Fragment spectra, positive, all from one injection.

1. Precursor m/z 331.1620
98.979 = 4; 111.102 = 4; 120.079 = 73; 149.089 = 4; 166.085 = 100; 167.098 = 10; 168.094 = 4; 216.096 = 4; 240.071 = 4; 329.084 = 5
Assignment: [2M+H]+ of C9H11NO2; best candidate, uncertain: Phenylalanine, NC(Cc1ccccc1)C(=O)O. This ion alone may not settle the call. Estimated probability 0.63. RT 0.7 min.
Peak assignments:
120.079 C8H10N+
166.085 C9H12NO2+

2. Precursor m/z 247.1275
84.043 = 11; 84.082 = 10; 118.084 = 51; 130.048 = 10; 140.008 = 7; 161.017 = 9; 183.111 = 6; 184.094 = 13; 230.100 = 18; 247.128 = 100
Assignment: Likely formula C10H18N2O5 ([M+H]+, ion C10H19N2O5+). RT 0.6 min.

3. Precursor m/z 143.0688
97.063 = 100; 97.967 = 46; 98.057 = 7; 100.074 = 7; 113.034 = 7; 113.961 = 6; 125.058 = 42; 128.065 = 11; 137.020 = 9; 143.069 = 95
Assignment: Ion formula probably C7H11O3+. This scan alone may not settle the call. RT 0.5 min.

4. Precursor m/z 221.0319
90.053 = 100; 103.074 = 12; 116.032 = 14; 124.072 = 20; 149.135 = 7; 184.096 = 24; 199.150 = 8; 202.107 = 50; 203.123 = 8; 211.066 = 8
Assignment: Low-mass fragments fit 116.032 C4H6NO3+, 90.053 C3H8NO2+. RT 1.0 min.

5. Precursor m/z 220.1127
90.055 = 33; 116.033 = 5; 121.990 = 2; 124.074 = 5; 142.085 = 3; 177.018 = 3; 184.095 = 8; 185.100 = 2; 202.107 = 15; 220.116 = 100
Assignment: Low-mass fragments fit 90.055 C3H8NO2+. RT 1.0 min.

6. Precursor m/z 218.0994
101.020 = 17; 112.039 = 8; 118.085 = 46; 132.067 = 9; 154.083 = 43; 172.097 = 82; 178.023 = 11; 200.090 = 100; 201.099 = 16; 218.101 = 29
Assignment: Ion formula probably C7H17NNaO5+. RT 1.8 min.

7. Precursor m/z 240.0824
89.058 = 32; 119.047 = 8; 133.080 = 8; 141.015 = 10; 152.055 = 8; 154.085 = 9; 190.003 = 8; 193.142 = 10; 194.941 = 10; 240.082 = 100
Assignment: Ion formula probably C9H15NNaO5+. This ion alone may not settle the call. RT 1.8 min.

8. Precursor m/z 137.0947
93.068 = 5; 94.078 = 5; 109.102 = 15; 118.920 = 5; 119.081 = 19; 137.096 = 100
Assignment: Ion formula probably C9H13O+. This scan alone may not settle the call. RT 1.8 min.

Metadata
Species: Homo sapiens
Mass spectrometer: maXis impact HD
Method: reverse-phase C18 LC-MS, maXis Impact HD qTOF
Material: stool (fecal swab)
Extract: 90% ethanol-water
Data set: American Gut Phase 1 - Metabolomics
Accession: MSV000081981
